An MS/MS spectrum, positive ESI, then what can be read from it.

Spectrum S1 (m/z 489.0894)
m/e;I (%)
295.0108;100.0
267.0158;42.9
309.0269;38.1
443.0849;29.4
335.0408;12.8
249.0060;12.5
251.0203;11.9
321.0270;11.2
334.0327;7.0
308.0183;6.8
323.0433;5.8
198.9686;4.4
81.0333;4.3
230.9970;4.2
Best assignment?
Neutral losses: CH2O2 to 443.0849, C6H12O6 to 309.0269. Formula: undetermined. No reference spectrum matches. Retention time: 1.3 min.

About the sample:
Organisms in the study include: Aspergillaceae sp., Meruliaceae sp.
MS platform: Q Exactive Plus
Preparation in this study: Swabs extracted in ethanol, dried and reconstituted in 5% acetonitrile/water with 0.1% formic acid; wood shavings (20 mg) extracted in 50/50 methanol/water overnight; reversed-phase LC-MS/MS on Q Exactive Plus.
Study design: Thirty wood species were naturally inoculated, wetted and held at high humidity to study microbial growth. Ethanol swab extracts of the microbial growth (SE) and methanol/water extracts of unwetted wood shavings (WS) were analysed by LC-MS/MS to relate wood chemistry to microbial growth.
Sample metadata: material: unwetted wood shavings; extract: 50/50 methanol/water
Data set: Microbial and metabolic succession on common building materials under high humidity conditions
